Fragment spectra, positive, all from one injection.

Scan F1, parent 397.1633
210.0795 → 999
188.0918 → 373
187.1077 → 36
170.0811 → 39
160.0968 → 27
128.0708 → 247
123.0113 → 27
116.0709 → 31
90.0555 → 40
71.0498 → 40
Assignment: Small ions: 128.0708 C6H10NO2+. Tentative formulas, best first: C15H29N2O8S+, score 0.13. Retention 1.4 min.

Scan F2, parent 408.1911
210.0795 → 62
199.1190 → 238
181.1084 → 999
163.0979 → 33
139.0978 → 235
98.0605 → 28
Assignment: Small ions: 139.0978 C6H11N4+. Tentative formulas, best first: C15H30N5O6S+, score 0.19. Retention 1.4 min.

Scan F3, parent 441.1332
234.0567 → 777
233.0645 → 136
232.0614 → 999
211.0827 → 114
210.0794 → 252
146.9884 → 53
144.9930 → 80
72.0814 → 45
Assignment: Tentative composition C14H30N2NaO8S2+. Class: Oxazinanes. Confidence 0.86. Retention 1.4 min.
Peak formulas, by exact mass: m/z 210.0794 C7H16NO4S+; m/z 144.9930 C3H6NaO3S+; m/z 72.0814 C4H10N+

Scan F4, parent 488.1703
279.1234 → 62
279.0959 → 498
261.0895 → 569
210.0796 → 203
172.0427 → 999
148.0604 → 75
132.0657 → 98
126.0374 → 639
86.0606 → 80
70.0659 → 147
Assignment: Small ions: 132.0657 C5H10NO3+, 86.0606 C4H8NO+. Retention 1.4 min.

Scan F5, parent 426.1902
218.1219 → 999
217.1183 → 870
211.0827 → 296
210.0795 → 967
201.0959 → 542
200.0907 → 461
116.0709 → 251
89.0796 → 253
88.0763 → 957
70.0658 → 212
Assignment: Small ions: 116.0709 C5H10NO2+, 88.0763 C4H10NO+, 70.0658 C4H8N+. Often a marker: 70.0658 (proline immonium); isomers are possible. Retention 1.5 min.

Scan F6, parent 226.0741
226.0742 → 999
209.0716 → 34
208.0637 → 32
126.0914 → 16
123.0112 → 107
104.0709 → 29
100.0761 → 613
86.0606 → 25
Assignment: Tentatively 3-(4-oxidomorpholin-4-ium-4-yl)propane-1-sulfonic acid, O=S(=O)(O)CCC[N+]1([O-])CCOCC1 (C7H15NO5S, [M+H]+). Class: Organic sulfonic acids and derivatives. Confidence 0.56. Retention 1.5 min.
Structure candidates for C7H15NO5S [M+H]+, most likely first: 3-(4-oxidomorpholin-4-ium-4-yl)propane-1-sulfonic acid, O=S(=O)(O)CCC[N+]1([O-])CCOCC1 56%; something else 44%
Peak formulas, by exact mass: m/z 226.0742 C7H16NO5S+ (precursor); m/z 208.0637 C7H14NO4S+ (H2O lost); m/z 123.0112 C3H7O3S+ (C4H9NO2 lost); m/z 104.0709 C4H10NO2+ (C3H6O3S lost); m/z 100.0761 C5H10NO+ (C2H6O4S lost); m/z 86.0606 C4H8NO+ (C3H8O4S lost)

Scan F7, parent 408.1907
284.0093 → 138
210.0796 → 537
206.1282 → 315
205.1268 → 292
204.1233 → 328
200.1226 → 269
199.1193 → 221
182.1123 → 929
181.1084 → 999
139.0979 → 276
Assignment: Small ions: 139.0979 C6H11N4+. Tentative formulas, best first: C15H30N5O6S+, score 0.20. Retention 1.5 min.

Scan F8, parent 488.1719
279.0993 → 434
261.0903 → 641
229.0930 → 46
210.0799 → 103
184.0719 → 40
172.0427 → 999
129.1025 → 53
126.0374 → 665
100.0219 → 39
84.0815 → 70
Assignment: Small ions: 129.1025 C6H13N2O+, 84.0815 C5H10N+. Retention 1.7 min.

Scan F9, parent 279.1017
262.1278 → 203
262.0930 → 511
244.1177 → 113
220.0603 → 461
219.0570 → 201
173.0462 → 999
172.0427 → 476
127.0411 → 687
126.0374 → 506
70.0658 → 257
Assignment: Small ions: 70.0658 C4H8N+. Often a marker: 70.0658 (proline immonium); isomers are possible. Retention 1.7 min.

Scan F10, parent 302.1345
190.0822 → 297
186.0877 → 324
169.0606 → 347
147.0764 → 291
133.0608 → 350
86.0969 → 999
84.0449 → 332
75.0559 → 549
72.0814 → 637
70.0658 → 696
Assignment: Tentative composition C12H20N3O6+. Confidence 0.86. Retention 1.7 min.
Structure candidates for C12H19N3O6 [M+H]+, most likely first: Glypromate, NCC(=O)N1CCCC1C(=O)NC(CCC(=O)O)C(=O)O 25%; Gly-Glu-Pro, NCC(=O)NC(CCC(=O)O)C(=O)N1CCCC1C(=O)O 9%; Glu-Pro-Gly, NC(CCC(=O)O)C(=O)N1CCCC1C(=O)NCC(=O)O 6%; something else 60%
Peak formulas, by exact mass: m/z 190.0822 C6H12N3O4+ (C6H8O2 lost); m/z 186.0877 C7H12N3O3+ (C5H8O3 lost); m/z 169.0606 C7H9N2O3+ (C5H11NO3 lost); m/z 147.0764 C5H11N2O3+ (C7H9NO3 lost); m/z 133.0608 C4H9N2O3+ (C8H11NO3 lost); m/z 86.0969 C5H12N+; m/z 84.0449 C4H6NO+; m/z 75.0559 C2H7N2O+; m/z 72.0814 C4H10N+; m/z 70.0658 C4H8N+

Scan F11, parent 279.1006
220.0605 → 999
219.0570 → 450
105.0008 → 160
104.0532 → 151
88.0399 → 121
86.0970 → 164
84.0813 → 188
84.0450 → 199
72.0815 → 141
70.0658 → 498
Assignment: Tentative composition C10H19N2O5S+. The call may need more than this one scan. Confidence 0.62. Retention 1.8 min.
Structure candidates for C10H18N2O5S [M+H]+, most likely first: Met-Glu, CSCCC(N)C(=O)NC(CCC(=O)O)C(=O)O 28%; something else 72%
Peak formulas, by exact mass: m/z 105.0008 C3H5O2S+ (C7H14N2O3 lost); m/z 104.0532 C4H10NS+ (C6H9NO5 lost); m/z 88.0399 C3H6NO2+ (C7H13NO3S lost); m/z 86.0970 C5H12N+ (C5H7NO5S lost); m/z 84.0813 C5H10N+ (C5H9NO5S lost); m/z 84.0450 C4H6NO+ (C6H13NO4S lost); m/z 72.0815 C4H10N+; m/z 70.0658 C4H8N+

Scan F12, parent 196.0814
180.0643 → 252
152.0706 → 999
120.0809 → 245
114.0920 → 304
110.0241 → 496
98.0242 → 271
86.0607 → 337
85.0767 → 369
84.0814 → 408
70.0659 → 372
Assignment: Ion formula C6H14NO6+; adduct and structure open. May be an in-source fragment. Retention 1.9 min.

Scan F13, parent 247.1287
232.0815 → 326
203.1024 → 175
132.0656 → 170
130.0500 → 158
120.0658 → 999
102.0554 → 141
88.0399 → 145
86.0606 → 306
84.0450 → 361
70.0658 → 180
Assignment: Ion C10H19N2O5+, likely [M+H]+ of C10H18N2O5; structure open. Class: Carboxylic acids and derivatives. Confidence 0.84. Retention 1.9 min.
Peak formulas, by exact mass: m/z 203.1024 C8H15N2O4+ (C2H4O lost); m/z 132.0656 C5H10NO3+ (C5H9NO2 lost); m/z 130.0500 C5H8NO3+ (C5H11NO2 lost); m/z 120.0658 C4H10NO3+ (C6H9NO2 lost); m/z 102.0554 C4H8NO2+ (C6H11NO3 lost); m/z 88.0399 C3H6NO2+ (C7H13NO3 lost); m/z 86.0606 C4H8NO+ (C6H11NO4 lost); m/z 84.0450 C4H6NO+ (C6H13NO4 lost); m/z 70.0658 C4H8N+ (C6H11NO5 lost)

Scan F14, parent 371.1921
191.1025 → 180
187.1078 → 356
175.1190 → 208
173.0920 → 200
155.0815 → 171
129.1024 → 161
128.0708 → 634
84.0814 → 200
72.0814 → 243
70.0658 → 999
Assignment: Ion C16H27N4O6+, likely [M+H]+ of C16H26N4O6; structure open. Confidence 0.77. Retention 2.0 min.
Peak formulas, by exact mass: m/z 191.1025 C7H15N2O4+ (C9H12N2O2 lost); m/z 187.1078 C8H15N2O3+ (C8H12N2O3 lost); m/z 175.1190 C6H15N4O2+ (C10H12O4 lost); m/z 173.0920 C7H13N2O3+ (C9H14N2O3 lost); m/z 155.0815 C7H11N2O2+; m/z 129.1024 C6H13N2O+; m/z 128.0708 C6H10NO2+; m/z 84.0814 C5H10N+; m/z 72.0814 C4H10N+; m/z 70.0658 C4H8N+

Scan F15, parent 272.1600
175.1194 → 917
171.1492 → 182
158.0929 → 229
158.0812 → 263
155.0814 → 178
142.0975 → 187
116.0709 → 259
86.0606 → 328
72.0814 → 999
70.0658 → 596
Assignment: Tentative composition C12H22N3O4+. The call may need more than this one scan. Confidence 0.53. Retention 2.0 min.
Peak formulas, by exact mass: m/z 171.1492 C9H19N2O+ (C3H3NO3 lost); m/z 158.0929 C6H12N3O2+ (C6H10O2 lost); m/z 158.0812 C7H12NO3+ (C5H10N2O lost); m/z 155.0814 C7H11N2O2+ (C5H11NO2 lost); m/z 142.0975 C6H12N3O+ (C6H10O3 lost); m/z 116.0709 C5H10NO2+ (C7H12N2O2 lost); m/z 86.0606 C4H8NO+ (C8H14N2O3 lost); m/z 72.0814 C4H10N+; m/z 70.0658 C4H8N+

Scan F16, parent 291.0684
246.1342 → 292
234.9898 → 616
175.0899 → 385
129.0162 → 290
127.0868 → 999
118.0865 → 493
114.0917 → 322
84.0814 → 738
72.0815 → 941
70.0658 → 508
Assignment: Losses from the precursor: C6H10O5 to 129.0162. Small ions: 127.0868 C6H11N2O+, 84.0814 C5H10N+, 72.0815 C4H10N+, 70.0658 C4H8N+. Often a marker: 84.0814 (lysine or pipecolate immonium), 70.0658 (proline immonium); isomers are possible. Retention 2.0 min.

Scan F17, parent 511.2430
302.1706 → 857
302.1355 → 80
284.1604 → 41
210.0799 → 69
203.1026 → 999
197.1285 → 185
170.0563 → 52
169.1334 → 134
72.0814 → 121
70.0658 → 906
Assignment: Small ions: 170.0563 C6H8N3O3+, 72.0814 C4H10N+, 70.0658 C4H8N+. Often a marker: 70.0658 (proline immonium); isomers are possible. Retention 2.0 min.

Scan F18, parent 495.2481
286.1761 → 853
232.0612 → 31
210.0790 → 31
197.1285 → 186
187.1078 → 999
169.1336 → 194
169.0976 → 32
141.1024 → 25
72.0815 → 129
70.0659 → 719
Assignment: Small ions: 169.1336 C9H17N2O+, 72.0815 C4H10N+. Retention 2.1 min.

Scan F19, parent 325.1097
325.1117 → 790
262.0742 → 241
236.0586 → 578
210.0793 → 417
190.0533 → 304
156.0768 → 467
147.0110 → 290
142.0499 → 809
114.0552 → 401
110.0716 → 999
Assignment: Small ions: 156.0768 C6H10N3O2+, 114.0552 C5H8NO2+, 110.0716 C5H8N3+. Often a marker: 110.0716 (histidine immonium); isomers are possible. Retention 2.1 min.

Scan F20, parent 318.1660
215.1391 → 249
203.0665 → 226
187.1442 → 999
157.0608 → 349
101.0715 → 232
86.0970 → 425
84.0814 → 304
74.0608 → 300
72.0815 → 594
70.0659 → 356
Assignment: Ion C13H24N3O6+, likely [M+H]+ of C13H23N3O6; structure open. Confidence 0.79. Retention 2.1 min.
Peak formulas, by exact mass: m/z 215.1391 C10H19N2O3+ (C3H5NO3 lost); m/z 203.0665 C7H11N2O5+ (C6H13NO lost); m/z 187.1442 C9H19N2O2+ (C4H5NO4 lost); m/z 157.0608 C6H9N2O3+ (C7H15NO3 lost); m/z 101.0715 C4H9N2O+; m/z 86.0970 C5H12N+; m/z 84.0814 C5H10N+; m/z 74.0608 C3H8NO+; m/z 72.0815 C4H10N+; m/z 70.0659 C4H8N+

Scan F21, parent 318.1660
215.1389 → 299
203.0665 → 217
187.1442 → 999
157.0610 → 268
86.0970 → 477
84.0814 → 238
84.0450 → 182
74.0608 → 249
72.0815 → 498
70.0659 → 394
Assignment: Ion C13H24N3O6+, likely [M+H]+ of C13H23N3O6; structure open. Confidence 0.81. Retention 2.1 min.
Peak formulas, by exact mass: m/z 215.1389 C10H19N2O3+ (C3H5NO3 lost); m/z 203.0665 C7H11N2O5+ (C6H13NO lost); m/z 187.1442 C9H19N2O2+ (C4H5NO4 lost); m/z 157.0610 C6H9N2O3+ (C7H15NO3 lost); m/z 86.0970 C5H12N+; m/z 84.0814 C5H10N+; m/z 84.0450 C4H6NO+; m/z 74.0608 C3H8NO+; m/z 72.0815 C4H10N+; m/z 70.0659 C4H8N+

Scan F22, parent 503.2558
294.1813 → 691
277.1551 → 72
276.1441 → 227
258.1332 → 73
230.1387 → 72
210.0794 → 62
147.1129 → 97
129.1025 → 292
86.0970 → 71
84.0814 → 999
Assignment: Small ions: 147.1129 C6H15N2O2+, 129.1025 C6H13N2O+, 86.0970 C5H12N+, 84.0814 C5H10N+. Often a marker: 84.0814 (lysine or pipecolate immonium); isomers are possible. Tentative formulas, best first: C18H39N4O12+, score 0.21. Retention 2.1 min.

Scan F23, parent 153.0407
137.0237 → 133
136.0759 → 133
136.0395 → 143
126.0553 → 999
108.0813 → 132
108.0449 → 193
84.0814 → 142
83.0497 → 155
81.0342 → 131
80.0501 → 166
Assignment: Tentative composition C5H5N4O2+. This scan alone may not settle the call. Much of the strong signal is not assigned to this ion. Retention 2.1 min.

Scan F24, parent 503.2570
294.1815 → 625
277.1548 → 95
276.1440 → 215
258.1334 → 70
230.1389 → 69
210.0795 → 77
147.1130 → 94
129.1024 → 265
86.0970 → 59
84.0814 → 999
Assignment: Small ions: 147.1130 C6H15N2O2+, 129.1024 C6H13N2O+, 86.0970 C5H12N+, 84.0814 C5H10N+. Often a marker: 84.0814 (lysine or pipecolate immonium); isomers are possible. Retention 2.1 min.

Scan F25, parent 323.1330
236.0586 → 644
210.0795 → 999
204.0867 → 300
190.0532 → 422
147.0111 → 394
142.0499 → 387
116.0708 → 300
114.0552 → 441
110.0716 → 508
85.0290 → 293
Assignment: Small ions: 142.0499 C6H8NO3+, 116.0708 C5H10NO2+, 114.0552 C5H8NO2+, 110.0716 C5H8N3+, 85.0290 C4H5O2+. Often a marker: 110.0716 (histidine immonium); isomers are possible. Retention 2.1 min.

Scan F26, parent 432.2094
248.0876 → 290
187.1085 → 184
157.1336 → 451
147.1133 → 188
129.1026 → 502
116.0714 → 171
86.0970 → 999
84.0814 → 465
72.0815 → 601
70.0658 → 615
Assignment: Small ions: 157.1336 C8H17N2O+, 147.1133 C6H15N2O2+, 129.1026 C6H13N2O+, 116.0714 C5H10NO2+, 86.0970 C5H12N+, 84.0814 C5H10N+, 72.0815 C4H10N+, 70.0658 C4H8N+. Often a marker: 86.0970 (leucine or isoleucine immonium), 84.0814 (lysine or pipecolate immonium), 70.0658 (proline immonium); isomers are possible. Retention 2.2 min.

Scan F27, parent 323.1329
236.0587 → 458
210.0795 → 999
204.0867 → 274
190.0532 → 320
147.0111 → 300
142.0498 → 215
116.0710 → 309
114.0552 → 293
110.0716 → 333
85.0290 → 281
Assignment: Small ions: 142.0498 C6H8NO3+, 116.0710 C5H10NO2+, 114.0552 C5H8NO2+, 110.0716 C5H8N3+, 85.0290 C4H5O2+. Often a marker: 110.0716 (histidine immonium); isomers are possible. Retention 2.2 min.

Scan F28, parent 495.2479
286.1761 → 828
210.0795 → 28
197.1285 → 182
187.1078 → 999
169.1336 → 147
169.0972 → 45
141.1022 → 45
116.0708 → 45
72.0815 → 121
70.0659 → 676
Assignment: Small ions: 169.1336 C9H17N2O+, 72.0815 C4H10N+. Retention 2.2 min.

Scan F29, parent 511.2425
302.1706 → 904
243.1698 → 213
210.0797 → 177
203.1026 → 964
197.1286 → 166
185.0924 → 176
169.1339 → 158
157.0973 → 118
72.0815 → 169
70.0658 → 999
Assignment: Small ions: 169.1339 C9H17N2O+, 157.0973 C7H13N2O2+, 72.0815 C4H10N+, 70.0658 C4H8N+. Often a marker: 70.0658 (proline immonium); isomers are possible. Retention 2.2 min.

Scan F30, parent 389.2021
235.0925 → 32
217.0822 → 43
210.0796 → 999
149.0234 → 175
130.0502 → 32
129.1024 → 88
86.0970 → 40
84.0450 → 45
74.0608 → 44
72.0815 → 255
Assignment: Small ions: 129.1024 C6H13N2O+, 72.0815 C4H10N+. Retention 2.2 min.

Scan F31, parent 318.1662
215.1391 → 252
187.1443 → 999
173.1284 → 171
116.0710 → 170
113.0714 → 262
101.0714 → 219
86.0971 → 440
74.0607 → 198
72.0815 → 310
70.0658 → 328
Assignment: Ion C13H24N3O6+, likely [M+H]+ of C13H23N3O6; structure open. Confidence 0.80. Retention 2.3 min.
Peak formulas, by exact mass: m/z 215.1391 C10H19N2O3+ (C3H5NO3 lost); m/z 187.1443 C9H19N2O2+ (C4H5NO4 lost); m/z 173.1284 C8H17N2O2+ (C5H7NO4 lost); m/z 116.0710 C5H10NO2+; m/z 113.0714 C5H9N2O+; m/z 101.0714 C4H9N2O+; m/z 86.0971 C5H12N+; m/z 74.0607 C3H8NO+; m/z 72.0815 C4H10N+; m/z 70.0658 C4H8N+

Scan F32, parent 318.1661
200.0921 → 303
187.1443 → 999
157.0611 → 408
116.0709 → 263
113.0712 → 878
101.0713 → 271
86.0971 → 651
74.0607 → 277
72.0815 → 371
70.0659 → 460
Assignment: Ion C13H24N3O6+, likely [M+H]+ of C13H23N3O6; structure open. Confidence 0.79. Retention 2.3 min.
Peak formulas, by exact mass: m/z 200.0921 C9H14NO4+ (C4H10N2O2 lost); m/z 187.1443 C9H19N2O2+ (C4H5NO4 lost); m/z 157.0611 C6H9N2O3+ (C7H15NO3 lost); m/z 116.0709 C5H10NO2+; m/z 113.0712 C5H9N2O+; m/z 101.0713 C4H9N2O+; m/z 86.0971 C5H12N+; m/z 74.0607 C3H8NO+; m/z 72.0815 C4H10N+; m/z 70.0659 C4H8N+

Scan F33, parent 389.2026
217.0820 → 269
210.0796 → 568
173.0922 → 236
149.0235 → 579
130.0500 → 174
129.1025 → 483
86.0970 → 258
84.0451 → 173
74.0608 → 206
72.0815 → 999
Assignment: Tentative composition C16H29N4O7+. Another ion of the same compound would help confirm this. Confidence 0.56. Retention 2.4 min.
Peak formulas, by exact mass: m/z 217.0820 C8H13N2O5+ (C8H16N2O2 lost); m/z 210.0796 C13H10N2O+•; m/z 173.0922 C7H13N2O3+; m/z 149.0235 C8H5O3+; m/z 130.0500 C5H8NO3+; m/z 129.1025 C6H13N2O+; m/z 86.0970 C5H12N+; m/z 84.0451 C4H6NO+; m/z 74.0608 C3H8NO+; m/z 72.0815 C4H10N+

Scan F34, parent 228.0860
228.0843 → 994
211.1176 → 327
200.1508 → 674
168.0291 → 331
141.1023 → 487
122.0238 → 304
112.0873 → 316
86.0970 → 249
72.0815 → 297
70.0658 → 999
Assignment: Small ions: 112.0873 C5H10N3+, 86.0970 C5H12N+, 72.0815 C4H10N+, 70.0658 C4H8N+. Often a marker: 86.0970 (leucine or isoleucine immonium), 70.0658 (proline immonium); isomers are possible. Retention 2.4 min.

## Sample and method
Sample origin: Streptomyces clavuligerus
Acquired on: Q Exactive
Sample: genotype: nocE overexpression; extract: methanol
Study: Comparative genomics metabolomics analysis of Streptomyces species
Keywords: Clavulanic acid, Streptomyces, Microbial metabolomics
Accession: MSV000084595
